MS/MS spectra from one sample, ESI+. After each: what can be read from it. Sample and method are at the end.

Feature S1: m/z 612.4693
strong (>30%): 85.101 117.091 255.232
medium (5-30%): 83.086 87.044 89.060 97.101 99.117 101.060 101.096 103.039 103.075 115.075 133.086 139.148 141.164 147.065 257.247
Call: Small ions: 147.065 C6H11O4+, 141.164 C10H21+, 139.148 C10H19+, 117.091 C6H13O2+, 115.075 C6H11O2+, 103.075 C5H11O2+, 103.039 C4H7O3+, 101.096 C6H13O+, 101.060 C5H9O2+, 99.117 C7H15+, 97.101 C7H13+, 89.060 C4H9O2+, 87.044 C4H7O2+, 85.101 C6H13+, 83.086 C6H11+. No formula scored well. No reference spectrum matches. tR 441 s.

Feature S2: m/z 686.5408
strong (>30%): 85.101 [C6H13+] 89.060 [C4H9O2+] 117.091 [C6H13O2+]
medium (5-30%): 83.085 [C6H11+] 87.044 [C4H7O2+] 97.101 [C7H13+] 99.117 [C7H15+] 101.096 [C6H13O+] 133.086 141.164 [C10H21+] 199.206 [C13H27O+] 239.148 [C10H23O6+] 257.247 [C16H33O2+] 686.541 [C35H76NO11+ precursor]
weak (<5%): 111.116 177.112 [C8H17O4+] 297.190 [C13H29O7+]
Call: Tentatively CCCCCCCCCCCCCCCOCCOCCOCCOCCOCCOCCOCCOCCOCCOCCO or a related isomer (C35H72O11, [M+NH4]+). Class: Organooxygen compounds. tR 443 s.
Ranked candidates for C35H72O11 [M+NH4]+: CCCCCCCCCCCCCCCOCCOCCOCCOCCOCCOCCOCCOCCOCCOCCO (0.57); something else (0.43)

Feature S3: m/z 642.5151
strong (>30%): 85.101 [C6H13+]
medium (5-30%): 83.086 [C6H11+] 89.060 [C4H9O2+] 97.101 [C7H13+] 99.117 [C7H15+] 101.096 [C6H13O+] 117.091 [C6H13O2+] 133.086 141.163 [C10H21+] 177.112 [C8H17O4+] 195.122 [C8H19O5+] 257.247 [C16H33O2+]
weak (<5%): 87.044 111.117 115.075 199.205 [C13H27O+] 253.164 642.514 [C33H72NO10+ precursor]
Call: Likely formula C33H68O10 ([M+NH4]+, ion C33H72NO10+). Class: Organooxygen compounds. tR 443 s.
Ranked candidates for C33H68O10 [M+NH4]+: CCCCCCCCCCOCC(C)OCC(C)OCC(C)OCC(C)OCC(C)OCCOCCOCCOCCO (in silico) (0.19); something else (0.81)

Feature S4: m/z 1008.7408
strong (>30%): 85.101 [C6H13+] 89.059 [C4H9O2+] 117.091 [C6H13O2+]
medium (5-30%): 83.085 [C6H11+] 87.044 [C4H7O2+] 97.101 [C7H13+] 99.080 [C6H11O+] 99.117 [C7H15+] 133.086 141.164 [C10H21+] 164.213 175.133 [C9H19O3+] 315.946 338.692 476.478 623.184 819.554 871.006
Call: Ion formula probably C50H106NO18+. This scan alone may not settle the call. tR 446 s.
Ranked candidates for C50H102O18 [M+NH4]+: CCCCCCCCCCCCCCCCOCCOCCOCCOCCOCCOCCOCCOCCOCCOCCOCCOCCOCCOCCOCCOCCOCCO (0.35); something else (0.65)

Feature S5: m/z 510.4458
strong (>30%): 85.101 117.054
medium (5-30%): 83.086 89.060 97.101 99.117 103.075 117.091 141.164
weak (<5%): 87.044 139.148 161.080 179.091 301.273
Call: Small ions: 141.164 C10H21+, 117.091 C6H13O2+, 117.054 C5H9O3+, 103.075 C5H11O2+, 99.117 C7H15+, 97.101 C7H13+, 89.060 C4H9O2+, 85.101 C6H13+, 83.086 C6H11+. No formula scored well. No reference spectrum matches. tR 447 s.

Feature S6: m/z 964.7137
strong (>30%): 85.101 [C6H13+] 89.060 [C4H9O2+]
medium (5-30%): 83.085 [C6H11+] 87.044 [C4H7O2+] 99.117 [C7H15+] 115.075 [C6H11O2+] 117.091 [C6H13O2+] 133.086 141.164 [C10H21+]
weak (<5%): 97.101 101.096 [C6H13O+] 177.112 257.247 456.795
Call: Likely formula C48H98O17 ([M+NH4]+, ion C48H102NO17+). Class: Organooxygen compounds. tR 448 s.
Ranked candidates for C48H98O17 [M+NH4]+: CCCCCCCCCCOCC(C)OCC(C)OCC(C)OCC(C)OCC(C)OCC(C)OCCOCCOCCOCCOCCOCCOCCOCCOCCOCCO (in silico) (0.19); something else (0.81)

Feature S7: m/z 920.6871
strong (>30%): 85.101 [C6H13+] 89.060 [C4H9O2+]
medium (5-30%): 83.085 [C6H11+] 87.044 [C4H7O2+] 97.101 [C7H13+] 99.117 [C7H15+] 117.091 [C6H13O2+] 133.086 141.163 [C10H21+] 177.112 [C8H17O4+] 199.205 [C13H27O+] 257.248 [C16H33O2+] 920.683 [C46H98NO16+ precursor]
weak (<5%): 101.096 [C6H13O+] 111.117 115.075 [C6H11O2+] 175.132 415.253 [C18H39O10+]
Call: Ion formula probably C46H98NO16+. tR 449 s.
Ranked candidates for C46H94O16 [M+NH4]+: CCCCCCCCCCOCC(C)OCC(C)OCC(C)OCC(C)OCC(C)OCC(C)OCCOCCOCCOCCOCCOCCOCCOCCOCCO (in silico) (0.16); something else (0.84)

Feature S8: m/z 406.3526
strong (>30%): 85.101 [C6H13+] 115.075 [C6H11O2+]
medium (5-30%): 83.086 [C6H11+] 97.065 [C6H9O+] 99.117 [C7H15+] 117.091 [C6H13O2+] 141.163 [C10H21+] 255.230
weak (<5%): 75.044 97.101 [C7H13+] 111.116
Call: Likely formula C22H44O5 ([M+NH4]+, ion C22H48NO5+). tR 449 s.

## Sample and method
Organism listed for the study: Homo sapiens
MS platform: Q Exactive
Preparation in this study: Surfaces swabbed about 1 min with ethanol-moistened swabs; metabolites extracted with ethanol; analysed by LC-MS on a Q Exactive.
Extract: ethanol
Material: surface swab
Setting: house
Dataset: Homechem LCMS data
Repository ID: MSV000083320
